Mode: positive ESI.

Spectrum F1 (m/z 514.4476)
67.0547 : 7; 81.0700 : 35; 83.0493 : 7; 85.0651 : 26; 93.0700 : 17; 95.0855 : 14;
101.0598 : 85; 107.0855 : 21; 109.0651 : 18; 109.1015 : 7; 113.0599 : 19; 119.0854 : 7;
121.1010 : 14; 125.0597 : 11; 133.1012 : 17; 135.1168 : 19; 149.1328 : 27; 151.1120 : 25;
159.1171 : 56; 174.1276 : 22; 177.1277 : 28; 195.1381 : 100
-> Tentative formulas, best first: C30H60NO5+, score 0.88. If C30H60NO5+: fragment formulas: 195.1381 C12H19O2+, 177.1277 C12H17O+, 174.1276 C12H16N+, 159.1171 C12H15+, 151.1120 C10H15O+, 149.1328 C11H17+, 135.1168 C10H15+, 125.0597 C7H9O2+, 119.0854 C9H11+, 113.0599 C6H9O2+, 109.1015 C8H13+, 109.0651 C7H9O+, 107.0855 C8H11+, 101.0598 C5H9O2+, 95.0855 C7H11+, 93.0700 C7H9+, 85.0651 C5H9O+, 83.0493 C5H7O+, 81.0700 C6H9+, 67.0547 C5H7+. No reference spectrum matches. RT = 383 s

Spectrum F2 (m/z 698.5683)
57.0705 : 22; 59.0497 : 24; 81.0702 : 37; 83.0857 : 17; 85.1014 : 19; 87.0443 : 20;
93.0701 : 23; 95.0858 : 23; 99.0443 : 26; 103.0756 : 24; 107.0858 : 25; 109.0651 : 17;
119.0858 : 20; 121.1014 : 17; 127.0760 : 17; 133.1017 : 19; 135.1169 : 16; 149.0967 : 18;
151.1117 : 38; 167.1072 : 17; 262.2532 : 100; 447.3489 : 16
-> Fragments with one fitting formula: 149.0967 C10H13O+, 135.1169 C10H15+, 127.0760 C7H11O2+, 119.0858 C9H11+, 109.0651 C7H9O+, 107.0858 C8H11+, 103.0756 C5H11O2+, 99.0443 C5H7O2+, 95.0858 C7H11+, 93.0701 C7H9+, 87.0443 C4H7O2+, 85.1014 C6H13+, 83.0857 C6H11+, 81.0702 C6H9+, 59.0497 C3H7O+, 57.0705 C4H9+. Tentative formulas, best first: C44H76NO5+, score 0.24. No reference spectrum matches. RT = 384 s

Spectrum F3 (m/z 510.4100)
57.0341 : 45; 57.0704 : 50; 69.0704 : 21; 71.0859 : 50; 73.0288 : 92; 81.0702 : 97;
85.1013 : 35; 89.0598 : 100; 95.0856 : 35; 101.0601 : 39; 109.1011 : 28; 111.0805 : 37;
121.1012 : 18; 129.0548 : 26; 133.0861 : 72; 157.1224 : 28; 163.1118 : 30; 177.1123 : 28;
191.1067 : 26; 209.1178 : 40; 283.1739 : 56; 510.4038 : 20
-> Fragments with one fitting formula: 109.1011 C8H13+, 101.0601 C5H9O2+, 95.0856 C7H11+, 89.0598 C4H9O2+, 85.1013 C6H13+, 81.0702 C6H9+, 73.0288 C3H5O2+, 71.0859 C5H11+, 69.0704 C5H9+, 57.0704 C4H9+, 57.0341 C3H5O+. No formula scored well. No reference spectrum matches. RT = 385 s

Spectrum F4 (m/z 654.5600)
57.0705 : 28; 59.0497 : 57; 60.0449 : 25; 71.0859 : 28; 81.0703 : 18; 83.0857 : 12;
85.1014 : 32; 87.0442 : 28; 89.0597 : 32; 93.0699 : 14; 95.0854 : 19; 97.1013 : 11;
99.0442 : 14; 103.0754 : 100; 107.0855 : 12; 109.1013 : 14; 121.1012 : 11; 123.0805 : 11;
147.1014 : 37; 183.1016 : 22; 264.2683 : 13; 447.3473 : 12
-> Fragments with one fitting formula: 109.1013 C8H13+, 107.0855 C8H11+, 97.1013 C7H13+, 95.0854 C7H11+, 93.0699 C7H9+, 89.0597 C4H9O2+, 87.0442 C4H7O2+, 85.1014 C6H13+, 83.0857 C6H11+, 81.0703 C6H9+, 71.0859 C5H11+, 60.0449 C2H6NO+, 59.0497 C3H7O+, 57.0705 C4H9+. No formula scored well. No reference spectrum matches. RT = 386 s

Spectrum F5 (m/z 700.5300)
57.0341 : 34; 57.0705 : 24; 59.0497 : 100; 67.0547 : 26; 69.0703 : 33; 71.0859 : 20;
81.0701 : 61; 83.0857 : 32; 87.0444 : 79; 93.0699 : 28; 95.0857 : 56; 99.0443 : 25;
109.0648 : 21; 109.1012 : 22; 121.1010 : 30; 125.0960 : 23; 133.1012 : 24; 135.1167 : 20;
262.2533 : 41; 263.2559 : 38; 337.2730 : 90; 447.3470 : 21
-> Tentative composition C39H75NO7P+. This scan alone may not settle the call. (p = 0.66). RT = 386 s.
Annotated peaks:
- 447.3470 = C28H47O4+
- 337.2730 = C21H37O3+
- 262.2533 = C18H32N+
- 135.1167 = C10H15+
- 109.1012 = C8H13+
- 109.0648 = C7H9O+
- 99.0443 = C5H7O2+
- 95.0857 = C7H11+
- 93.0699 = C7H9+
- 87.0444 = C4H7O2+
- 83.0857 = C6H11+
- 81.0701 = C6H9+
- 71.0859 = C5H11+
- 69.0703 = C5H9+
- 67.0547 = C5H7+
- 59.0497 = C3H7O+
- 57.0705 = C4H9+
- 57.0341 = C3H5O+

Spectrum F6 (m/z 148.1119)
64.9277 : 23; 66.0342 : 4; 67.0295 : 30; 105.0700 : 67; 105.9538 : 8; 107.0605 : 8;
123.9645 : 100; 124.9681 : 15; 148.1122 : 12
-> Ion formula C10H14N+; adduct and structure open. This scan alone may not settle the call. Much of the strong signal is not assigned to this ion. RT = 387 s

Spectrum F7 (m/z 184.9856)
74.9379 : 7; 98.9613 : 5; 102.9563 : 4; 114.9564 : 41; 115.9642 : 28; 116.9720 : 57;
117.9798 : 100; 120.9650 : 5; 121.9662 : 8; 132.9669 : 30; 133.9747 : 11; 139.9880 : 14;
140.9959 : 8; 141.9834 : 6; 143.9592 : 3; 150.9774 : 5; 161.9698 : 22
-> Likely inorganic or metal-containing ion. (p = 0.80). RT = 387 s

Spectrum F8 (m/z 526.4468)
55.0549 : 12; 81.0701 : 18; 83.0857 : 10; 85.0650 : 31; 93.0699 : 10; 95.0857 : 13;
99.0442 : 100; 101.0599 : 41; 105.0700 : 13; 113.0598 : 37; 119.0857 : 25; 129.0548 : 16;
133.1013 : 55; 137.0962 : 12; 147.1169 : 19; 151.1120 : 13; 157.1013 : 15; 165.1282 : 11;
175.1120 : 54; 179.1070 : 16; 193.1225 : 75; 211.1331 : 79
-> Tentative formulas, best first: C31H60NO5+, score 0.87. If C31H60NO5+: fragment formulas: 211.1331 C12H19O3+, 193.1225 C12H17O2+, 179.1070 C11H15O2+, 175.1120 C12H15O+, 165.1282 C11H17O+, 157.1013 C12H13+, 151.1120 C10H15O+, 147.1169 C11H15+, 137.0962 C9H13O+, 129.0548 C6H9O3+, 119.0857 C9H11+, 113.0598 C6H9O2+, 105.0700 C8H9+, 101.0599 C5H9O2+, 99.0442 C5H7O2+, 95.0857 C7H11+, 93.0699 C7H9+, 85.0650 C5H9O+, 83.0857 C6H11+, 81.0701 C6H9+, 55.0549 C4H7+. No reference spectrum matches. RT = 387 s

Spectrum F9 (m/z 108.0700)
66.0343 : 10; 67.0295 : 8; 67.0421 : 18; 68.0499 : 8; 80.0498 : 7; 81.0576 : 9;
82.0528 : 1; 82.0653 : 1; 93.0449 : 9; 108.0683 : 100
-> Fragments with one fitting formula: 93.0449 C5H5N2+, 80.0498 C5H6N+, 68.0499 C4H6N+, 67.0295 C3H3N2+, 66.0343 C4H4N+. No formula scored well. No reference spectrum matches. RT = 387 s

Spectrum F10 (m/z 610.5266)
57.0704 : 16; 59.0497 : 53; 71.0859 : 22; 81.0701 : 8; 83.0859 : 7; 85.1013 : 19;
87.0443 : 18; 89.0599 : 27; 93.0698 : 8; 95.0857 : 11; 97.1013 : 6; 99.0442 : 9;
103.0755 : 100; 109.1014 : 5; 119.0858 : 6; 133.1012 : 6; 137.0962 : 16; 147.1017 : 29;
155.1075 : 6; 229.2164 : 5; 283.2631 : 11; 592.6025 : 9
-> Likely formula C33H68O8 ([M+NH4]+, ion C33H72NO8+). This scan alone may not settle the call. (p = 0.72). RT = 388 s.
Ranked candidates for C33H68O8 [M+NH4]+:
- CCCCCCCCCCCCCCCOCC(C)OCC(C)OCC(C)OCC(C)OCCOCCOCCO, p=0.14
- CCCCCCCCCCCCCCOCC(C)OCC(C)OCC(C)OCC(C)OCC(C)OCCOCCO, p=0.08
- other, p=0.78
Annotated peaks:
- 283.2631 = C18H35O2+
- 229.2164 = C14H29O2+
- 155.1075 = C9H15O2+
- 147.1017 = C7H15O3+
- 137.0962 = C9H13O+
- 119.0858 = C9H11+
- 109.1014 = C8H13+
- 103.0755 = C5H11O2+
- 99.0442 = C5H7O2+
- 97.1013 = C7H13+
- 95.0857 = C7H11+
- 93.0698 = C7H9+
- 87.0443 = C4H7O2+
- 85.1013 = C6H13+
- 83.0859 = C6H11+
- 81.0701 = C6H9+
- 71.0859 = C5H11+
- 59.0497 = C3H7O+
- 57.0704 = C4H9+

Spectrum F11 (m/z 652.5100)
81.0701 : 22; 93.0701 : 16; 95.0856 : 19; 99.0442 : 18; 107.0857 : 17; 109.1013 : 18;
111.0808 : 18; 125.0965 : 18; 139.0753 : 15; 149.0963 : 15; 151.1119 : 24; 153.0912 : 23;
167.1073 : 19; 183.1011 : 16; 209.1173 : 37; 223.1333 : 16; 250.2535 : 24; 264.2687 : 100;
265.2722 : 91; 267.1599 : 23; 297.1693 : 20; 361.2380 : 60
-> Fragments with one fitting formula: 111.0808 C7H11O+, 109.1013 C8H13+, 107.0857 C8H11+, 95.0856 C7H11+, 93.0701 C7H9+, 81.0701 C6H9+. No formula scored well. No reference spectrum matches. RT = 388 s

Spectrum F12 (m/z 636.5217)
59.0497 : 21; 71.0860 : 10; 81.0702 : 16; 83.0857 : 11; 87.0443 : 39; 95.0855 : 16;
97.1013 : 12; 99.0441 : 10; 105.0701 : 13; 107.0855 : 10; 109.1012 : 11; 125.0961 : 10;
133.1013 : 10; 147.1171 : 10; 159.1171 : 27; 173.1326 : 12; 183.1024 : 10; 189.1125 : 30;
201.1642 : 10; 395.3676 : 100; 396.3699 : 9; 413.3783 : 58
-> Tentative composition C38H70NO6+. (p = 0.81). RT = 389 s.
Annotated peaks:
- 413.3783 = C29H49O+
- 201.1642 = C15H21+
- 189.1125 = C9H17O4+
- 183.1024 = C10H15O3+
- 173.1326 = C13H17+
- 159.1171 = C12H15+
- 147.1171 = C11H15+
- 109.1012 = C8H13+
- 107.0855 = C8H11+
- 105.0701 = C8H9+
- 99.0441 = C5H7O2+
- 97.1013 = C7H13+
- 95.0855 = C7H11+
- 87.0443 = C4H7O2+
- 83.0857 = C6H11+
- 81.0702 = C6H9+
- 71.0860 = C5H11+
- 59.0497 = C3H7O+

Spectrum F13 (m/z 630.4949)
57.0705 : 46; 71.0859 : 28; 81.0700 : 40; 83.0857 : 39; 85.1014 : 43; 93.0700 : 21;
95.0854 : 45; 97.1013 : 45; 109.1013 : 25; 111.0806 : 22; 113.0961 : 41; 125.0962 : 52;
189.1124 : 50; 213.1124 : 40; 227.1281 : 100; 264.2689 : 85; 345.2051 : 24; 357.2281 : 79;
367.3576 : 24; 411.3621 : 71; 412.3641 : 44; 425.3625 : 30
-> Tentative formulas, best first: C35H68NO8+, score 0.62. If C35H68NO8+: fragments: 425.3625 C26H49O4+, 367.3576 C24H47O2+, 357.2281 C19H33O6+, 345.2051 C21H29O4+, 264.2689 C18H34N+, 227.1281 C12H19O4+, 213.1124 C11H17O4+, 189.1124 C9H17O4+, 113.0961 C7H13O+, 111.0806 C7H11O+, 109.1013 C8H13+, 97.1013 C7H13+, 95.0854 C7H11+, 93.0700 C7H9+, 85.1014 C6H13+, 83.0857 C6H11+, 81.0700 C6H9+, 71.0859 C5H11+, 57.0705 C4H9+. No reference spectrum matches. RT = 389 s

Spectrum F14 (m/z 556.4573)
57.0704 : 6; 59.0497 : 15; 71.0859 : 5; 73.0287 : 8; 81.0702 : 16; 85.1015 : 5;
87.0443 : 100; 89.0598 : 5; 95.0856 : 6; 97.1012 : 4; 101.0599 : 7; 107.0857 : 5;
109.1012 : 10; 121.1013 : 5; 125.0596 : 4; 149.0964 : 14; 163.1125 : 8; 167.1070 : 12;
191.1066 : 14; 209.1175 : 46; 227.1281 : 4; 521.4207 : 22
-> Likely formula C32H58O6 ([M+NH4]+, ion C32H62NO6+). (p = 0.84). RT = 390 s.
Annotated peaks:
- 521.4207 = C32H57O5+
- 209.1175 = C12H17O3+
- 191.1066 = C12H15O2+
- 167.1070 = C10H15O2+
- 163.1125 = C11H15O+
- 149.0964 = C10H13O+
- 125.0596 = C7H9O2+
- 109.1012 = C8H13+
- 107.0857 = C8H11+
- 101.0599 = C5H9O2+
- 97.1012 = C7H13+
- 95.0856 = C7H11+
- 87.0443 = C4H7O2+
- 85.1015 = C6H13+
- 81.0702 = C6H9+
- 73.0287 = C3H5O2+
- 71.0859 = C5H11+
- 59.0497 = C3H7O+
- 57.0704 = C4H9+

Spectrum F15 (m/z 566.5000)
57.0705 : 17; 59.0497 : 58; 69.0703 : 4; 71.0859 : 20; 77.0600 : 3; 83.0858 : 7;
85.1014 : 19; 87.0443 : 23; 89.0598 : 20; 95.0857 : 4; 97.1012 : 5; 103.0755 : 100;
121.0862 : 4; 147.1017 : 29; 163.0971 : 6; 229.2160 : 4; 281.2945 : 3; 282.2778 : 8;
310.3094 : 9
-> Tentative composition C31H68NO7+. (p = 0.57). RT = 390 s.
Ranked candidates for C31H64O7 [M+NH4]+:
- CCCCCCCCCCCCCCCCCCOCCOCCOCCOCCOCCOCCOC, p=0.28
- other, p=0.72
Annotated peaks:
- 310.3094 = C20H40NO+
- 229.2160 = C14H29O2+
- 163.0971 = C7H15O4+
- 147.1017 = C7H15O3+
- 103.0755 = C5H11O2+
- 97.1012 = C7H13+
- 87.0443 = C4H7O2+
- 85.1014 = C6H13+
- 83.0858 = C6H11+
- 71.0859 = C5H11+
- 59.0497 = C3H7O+
- 57.0705 = C4H9+

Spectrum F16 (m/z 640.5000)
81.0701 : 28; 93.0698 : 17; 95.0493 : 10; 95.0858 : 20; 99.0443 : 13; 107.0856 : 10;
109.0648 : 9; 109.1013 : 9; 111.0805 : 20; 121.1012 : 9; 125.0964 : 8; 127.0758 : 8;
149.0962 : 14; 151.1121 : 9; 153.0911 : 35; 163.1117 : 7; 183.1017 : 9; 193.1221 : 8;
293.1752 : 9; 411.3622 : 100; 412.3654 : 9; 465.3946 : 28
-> Fragments with one fitting formula: 151.1121 C10H15O+, 127.0758 C7H11O2+, 109.1013 C8H13+, 107.0856 C8H11+, 99.0443 C5H7O2+, 95.0858 C7H11+, 93.0698 C7H9+, 81.0701 C6H9+. No formula scored well. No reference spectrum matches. RT = 390 s

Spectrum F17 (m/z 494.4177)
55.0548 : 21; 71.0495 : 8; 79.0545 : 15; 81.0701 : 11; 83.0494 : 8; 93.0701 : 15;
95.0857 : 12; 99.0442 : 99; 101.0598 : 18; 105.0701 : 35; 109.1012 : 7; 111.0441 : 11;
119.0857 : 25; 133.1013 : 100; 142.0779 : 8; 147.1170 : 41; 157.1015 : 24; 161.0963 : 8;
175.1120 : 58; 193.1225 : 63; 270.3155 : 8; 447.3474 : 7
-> Likely formula C30H52O4 ([M+NH4]+, ion C30H56NO4+). (p = 0.81). RT = 391 s.
Annotated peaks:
- 270.3155 = C18H40N+
- 193.1225 = C12H17O2+
- 175.1120 = C12H15O+
- 161.0963 = C11H13O+
- 157.1015 = C12H13+
- 147.1170 = C11H15+
- 119.0857 = C9H11+
- 111.0441 = C6H7O2+
- 109.1012 = C8H13+
- 105.0701 = C8H9+
- 101.0598 = C5H9O2+
- 99.0442 = C5H7O2+
- 95.0857 = C7H11+
- 93.0701 = C7H9+
- 83.0494 = C5H7O+
- 81.0701 = C6H9+
- 79.0545 = C6H7+
- 71.0495 = C4H7O+
- 55.0548 = C4H7+

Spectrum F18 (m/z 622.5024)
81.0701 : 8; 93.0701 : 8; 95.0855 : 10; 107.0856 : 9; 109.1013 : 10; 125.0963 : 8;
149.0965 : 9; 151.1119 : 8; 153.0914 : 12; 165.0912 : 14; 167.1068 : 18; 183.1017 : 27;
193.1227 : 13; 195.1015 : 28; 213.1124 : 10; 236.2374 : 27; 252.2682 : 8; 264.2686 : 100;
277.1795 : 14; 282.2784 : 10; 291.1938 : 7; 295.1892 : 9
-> Tentative formulas, best first: C37H68NO6+, score 0.52. The first would be C37H64O6 as [M+NH4]+. If C37H68NO6+: assigned ions: 295.1892 C17H27O4+, 282.2784 C18H36NO+, 277.1795 C17H25O3+, 264.2686 C18H34N+, 252.2682 C17H34N+, 236.2374 C16H30N+, 213.1124 C11H17O4+, 195.1015 C11H15O3+, 193.1227 C12H17O2+, 183.1017 C10H15O3+, 167.1068 C10H15O2+, 165.0912 C10H13O2+, 153.0914 C9H13O2+, 151.1119 C10H15O+, 149.0965 C10H13O+, 109.1013 C8H13+, 107.0856 C8H11+, 95.0855 C7H11+, 93.0701 C7H9+, 81.0701 C6H9+. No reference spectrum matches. RT = 391 s

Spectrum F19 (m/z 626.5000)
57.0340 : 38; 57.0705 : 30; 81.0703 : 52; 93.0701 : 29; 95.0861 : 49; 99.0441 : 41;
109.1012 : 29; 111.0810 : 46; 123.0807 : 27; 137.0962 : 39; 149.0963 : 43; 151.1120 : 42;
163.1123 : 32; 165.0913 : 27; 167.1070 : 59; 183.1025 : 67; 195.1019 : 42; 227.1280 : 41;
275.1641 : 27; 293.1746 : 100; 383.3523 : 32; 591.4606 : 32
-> Tentative composition C36H68NO7+. (p = 0.67). RT = 391 s.
Annotated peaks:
- 591.4606 = C36H63O6+
- 383.3523 = C24H47O3+
- 293.1746 = C17H25O4+
- 275.1641 = C17H23O3+
- 227.1280 = C12H19O4+
- 195.1019 = C11H15O3+
- 183.1025 = C10H15O3+
- 167.1070 = C10H15O2+
- 165.0913 = C10H13O2+
- 163.1123 = C11H15O+
- 151.1120 = C10H15O+
- 149.0963 = C10H13O+
- 137.0962 = C9H13O+
- 111.0810 = C7H11O+
- 109.1012 = C8H13+
- 99.0441 = C5H7O2+
- 95.0861 = C7H11+
- 93.0701 = C7H9+
- 81.0703 = C6H9+
- 57.0705 = C4H9+
- 57.0340 = C3H5O+

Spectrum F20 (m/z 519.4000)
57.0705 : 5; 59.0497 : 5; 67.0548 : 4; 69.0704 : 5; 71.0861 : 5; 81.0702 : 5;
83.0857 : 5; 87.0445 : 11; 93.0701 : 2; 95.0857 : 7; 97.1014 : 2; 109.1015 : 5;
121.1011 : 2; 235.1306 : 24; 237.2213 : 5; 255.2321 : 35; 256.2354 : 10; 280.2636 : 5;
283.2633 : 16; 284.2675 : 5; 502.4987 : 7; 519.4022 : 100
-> Fragments with one fitting formula: 109.1015 C8H13+, 97.1014 C7H13+, 95.0857 C7H11+, 93.0701 C7H9+, 87.0445 C4H7O2+, 83.0857 C6H11+, 81.0702 C6H9+, 71.0861 C5H11+, 69.0704 C5H9+, 67.0548 C5H7+, 59.0497 C3H7O+, 57.0705 C4H9+. No formula scored well. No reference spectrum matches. RT = 391 s

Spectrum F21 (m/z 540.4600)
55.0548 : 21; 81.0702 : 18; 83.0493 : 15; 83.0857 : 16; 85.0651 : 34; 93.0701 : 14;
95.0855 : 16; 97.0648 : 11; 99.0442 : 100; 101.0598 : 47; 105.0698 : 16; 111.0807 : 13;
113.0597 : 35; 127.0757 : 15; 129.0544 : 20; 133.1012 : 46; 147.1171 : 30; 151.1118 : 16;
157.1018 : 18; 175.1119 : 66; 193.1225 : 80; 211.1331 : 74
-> Tentative composition C32H62NO5+. (p = 0.58). RT = 393 s.
Annotated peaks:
- 211.1331 = C12H19O3+
- 193.1225 = C12H17O2+
- 175.1119 = C12H15O+
- 157.1018 = C12H13+
- 151.1118 = C10H15O+
- 147.1171 = C11H15+
- 129.0544 = C6H9O3+
- 127.0757 = C7H11O2+
- 113.0597 = C6H9O2+
- 111.0807 = C7H11O+
- 105.0698 = C8H9+
- 101.0598 = C5H9O2+
- 99.0442 = C5H7O2+
- 97.0648 = C6H9O+
- 95.0855 = C7H11+
- 93.0701 = C7H9+
- 85.0651 = C5H9O+
- 83.0857 = C6H11+
- 83.0493 = C5H7O+
- 81.0702 = C6H9+
- 55.0548 = C4H7+

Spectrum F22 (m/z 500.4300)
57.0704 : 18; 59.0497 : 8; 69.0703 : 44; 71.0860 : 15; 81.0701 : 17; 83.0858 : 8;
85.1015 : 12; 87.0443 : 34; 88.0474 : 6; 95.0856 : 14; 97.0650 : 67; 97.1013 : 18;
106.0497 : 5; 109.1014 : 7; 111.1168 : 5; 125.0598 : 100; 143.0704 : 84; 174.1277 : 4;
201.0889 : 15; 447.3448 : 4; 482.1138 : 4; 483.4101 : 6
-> Tentative formulas, best first: C29H58NO5+, score 0.84. If C29H58NO5+: main product ions: 143.0704 C7H11O3+, 125.0598 C7H9O2+, 111.1168 C8H15+, 109.1014 C8H13+, 97.1013 C7H13+, 97.0650 C6H9O+, 95.0856 C7H11+, 87.0443 C4H7O2+, 85.1015 C6H13+, 83.0858 C6H11+, 81.0701 C6H9+, 71.0860 C5H11+, 69.0703 C5H9+, 59.0497 C3H7O+, 57.0704 C4H9+. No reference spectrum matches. RT = 393 s

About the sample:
Organism or sample type: Homo sapiens
MS platform: Q Exactive
Preparation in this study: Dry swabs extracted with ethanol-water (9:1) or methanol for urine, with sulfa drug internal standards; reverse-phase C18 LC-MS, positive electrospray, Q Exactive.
This injection: method: C18 positive ESI, Q Exactive; clinical group: healthy; material: oral cavity; extract: ethanol-water (9:1)
Study: Amerindians UrbanizationGradient
Tags: feces, urine, skin, urban
